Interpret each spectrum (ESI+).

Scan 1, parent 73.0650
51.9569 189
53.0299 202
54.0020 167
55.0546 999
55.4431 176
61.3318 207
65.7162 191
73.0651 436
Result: Composition C4H9O+; not identified further. Observed at 1.3 min. Energy setting: 35.

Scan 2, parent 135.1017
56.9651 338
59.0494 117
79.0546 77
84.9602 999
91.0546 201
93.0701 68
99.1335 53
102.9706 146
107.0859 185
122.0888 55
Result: Ion formula probably C6H15O3+. Some main peaks are unassigned, so the spectrum may be mixed. The spectrum may be mixed. Observed at 1.3 min. Energy setting: 35.

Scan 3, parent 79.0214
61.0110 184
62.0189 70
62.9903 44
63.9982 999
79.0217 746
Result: Dimethyl sulfoxide, C[S+](C)[O-]; C2H6OS, [M+H]+. No standard was run. Observed at 1.3 min. Energy setting: 35.
Structure candidates for C2H6OS [M+H]+, most likely first: Dimethyl sulfoxide, C[S+](C)[O-], p=90%; none of these, p=10%
Peak formulas, by exact mass: 79.0217 = C2H7OS+ precursor; 62.9903 = CH3OS+ (loss of CH4); 61.0110 = C2H5S+ (loss of H2O)

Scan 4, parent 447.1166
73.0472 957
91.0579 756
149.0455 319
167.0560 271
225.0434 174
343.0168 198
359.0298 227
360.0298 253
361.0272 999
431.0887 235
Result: Fragments with one fitting formula: 149.0455 C5H9O5+. Observed at 1.3 min. Energy setting: 35.

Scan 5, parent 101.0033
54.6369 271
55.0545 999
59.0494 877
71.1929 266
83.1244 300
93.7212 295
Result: Composition C2H6NaOS+; not identified further. This ion alone may not settle the call. Some main peaks are unassigned, so the spectrum may be mixed. Observed at 1.3 min. Energy setting: 35.

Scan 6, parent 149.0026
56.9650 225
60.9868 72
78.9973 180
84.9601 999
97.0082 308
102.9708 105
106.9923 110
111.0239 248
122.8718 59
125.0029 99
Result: Reads as calcium adduct ion (CaC5H5N2O+). The spectrum may be mixed. Observed at 1.3 min. Energy setting: 35.

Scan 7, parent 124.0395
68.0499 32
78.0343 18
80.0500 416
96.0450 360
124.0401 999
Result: [M+H]+ of C6H5NO2, probably nicotinic acid, O=C(O)c1cccnc1. Observed at 1.3 min. Energy setting: 35.
Structure candidates for C6H5NO2 [M+H]+, most likely first: nicotinic acid, O=C(O)c1cccnc1, p=75%; Isonicotinic acid, O=C(O)c1ccncc1, p=7%; 1,4-dihydrofuro[3,4-b]pyrrol-6-one, O=C1OCc2cc[nH]c21, p=3%; none of these, p=15%
Peak formulas, by exact mass: 124.0401 = C6H6NO2+ precursor; 96.0450 = C5H6NO+ (loss of CO); 80.0500 = C5H6N+ (loss of CO2); 78.0343 = C5H4N+ (loss of CH2O2); 68.0499 = C4H6N+ (loss of C2O2)

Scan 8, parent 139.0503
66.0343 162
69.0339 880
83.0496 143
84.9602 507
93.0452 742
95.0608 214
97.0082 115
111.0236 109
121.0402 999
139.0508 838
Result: [M+H]+ of C6H6N2O2, probably Urocanic acid, O=C(O)C=Cc1cnc[nH]1. The spectrum may be mixed. Observed at 1.4 min. Energy setting: 35.
Structure candidates for C6H6N2O2 [M+H]+, most likely first: Urocanic acid, O=C(O)C=Cc1cnc[nH]1, p=81%; 2-(1H-pyrimidin-6-ylidene)acetic acid, O=C(O)C=C1C=CN=CN1, p=4%; 3-pyrazol-1-ylprop-2-enoic acid, O=C(O)C=Cn1cccn1, p=3%; none of these, p=12%
Peak formulas, by exact mass: 139.0508 = C6H7N2O2+ precursor; 121.0402 = C6H5N2O+ (loss of H2O); 95.0608 = C5H7N2+ (loss of CO2); 93.0452 = C5H5N2+ (loss of CH2O2); 83.0496 = C5H7O+ (loss of CN2O); 69.0339 = C4H5O+ (loss of C2H2N2O); 66.0343 = C4H4N+ (loss of C2H3NO2)

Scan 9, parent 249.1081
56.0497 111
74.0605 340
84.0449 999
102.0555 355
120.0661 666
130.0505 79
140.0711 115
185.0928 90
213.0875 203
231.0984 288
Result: [M+H]+ of C9H16N2O6, probably gamma-glutamylthreonine, CC(O)C(NC(=O)CCC(N)C(=O)O)C(=O)O. Observed at 1.4 min. Energy setting: 35.
Structure candidates for C9H16N2O6 [M+H]+, most likely first: gamma-glutamylthreonine, CC(O)C(NC(=O)CCC(N)C(=O)O)C(=O)O, p=76%; none of these, p=24%
Peak formulas, by exact mass: 231.0984 = C9H15N2O5+ (loss of H2O); 213.0875 = C9H13N2O4+ (loss of 2 H2O); 185.0928 = C8H13N2O3+ (loss of CH2O2 + H2O); 140.0711 = C7H10NO2+ (loss of C2H7NO4); 130.0505 = C5H8NO3+ (loss of C4H9NO3); 120.0661 = C4H10NO3+ (loss of C5H7NO3); 102.0555 = C4H8NO2+ (loss of C5H9NO4); 84.0449 = C4H6NO+ (loss of C5H11NO5); 74.0605 = C3H8NO+ (loss of C6H9NO5); 56.0497 = C3H6N+ (loss of C6H11NO6)

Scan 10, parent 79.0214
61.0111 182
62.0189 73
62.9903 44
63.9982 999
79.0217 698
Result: Dimethyl sulfoxide, C[S+](C)[O-]; C2H6OS, [M+H]+. No standard was run. Observed at 1.4 min. Energy setting: 35.
Structure candidates for C2H6OS [M+H]+, most likely first: Dimethyl sulfoxide, C[S+](C)[O-], p=90%; none of these, p=10%
Peak formulas, by exact mass: 79.0217 = C2H7OS+ precursor; 62.9903 = CH3OS+ (loss of CH4); 61.0111 = C2H5S+ (loss of H2O)

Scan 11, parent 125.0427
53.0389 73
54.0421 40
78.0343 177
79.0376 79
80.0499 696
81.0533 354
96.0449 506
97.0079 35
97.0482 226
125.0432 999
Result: [M+H]+ of C6H5NO2, probably nicotinic acid, O=C(O)c1cccnc1. Likely class: Pyridines and derivatives. The selected precursor is its M+1 isotope peak. Observed at 1.4 min. Energy setting: 35.

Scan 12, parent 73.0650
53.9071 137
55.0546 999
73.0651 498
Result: Composition C4H9O+; not identified further. Observed at 1.4 min. Energy setting: 35.
Structure candidates for C4H8O [M+H]+, most likely first: 2-methylpropanal, CC(C)C=O, p=16%; Butanone, CCC(C)=O, p=8%; none of these, p=76%
Peak formulas, by exact mass: 73.0651 = C4H9O+ precursor; 55.0546 = C4H7+ (loss of H2O)

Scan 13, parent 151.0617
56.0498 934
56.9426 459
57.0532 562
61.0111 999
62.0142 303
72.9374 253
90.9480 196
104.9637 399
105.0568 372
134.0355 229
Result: Composition C5H12NO2S+; not identified further. The selected precursor is its M+1 isotope peak. Observed at 1.4 min. Energy setting: 35.

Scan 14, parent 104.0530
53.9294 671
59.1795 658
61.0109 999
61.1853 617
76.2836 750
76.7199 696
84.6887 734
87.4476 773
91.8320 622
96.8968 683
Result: Ion formula probably C4H10NS+. May be an in-source fragment. Some main peaks are unassigned, so the spectrum may be mixed. Observed at 1.4 min. Energy setting: 35.

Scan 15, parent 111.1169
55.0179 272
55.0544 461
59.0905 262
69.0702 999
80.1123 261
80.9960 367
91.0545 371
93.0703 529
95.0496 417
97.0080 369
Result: Composition C8H15+; not identified further. This scan alone may not settle the call. Some main peaks are unassigned, so the spectrum may be mixed. The spectrum may be mixed. Observed at 1.4 min. Energy setting: 35.

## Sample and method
Sample origin: Vibrio cholerae
MS platform: Thermo Fusion Orbitrap
Run details: method: rp pos; strain: N16961 background; material: bacterial cells; sample source: Bacterial origin; factor: mutanat
Title: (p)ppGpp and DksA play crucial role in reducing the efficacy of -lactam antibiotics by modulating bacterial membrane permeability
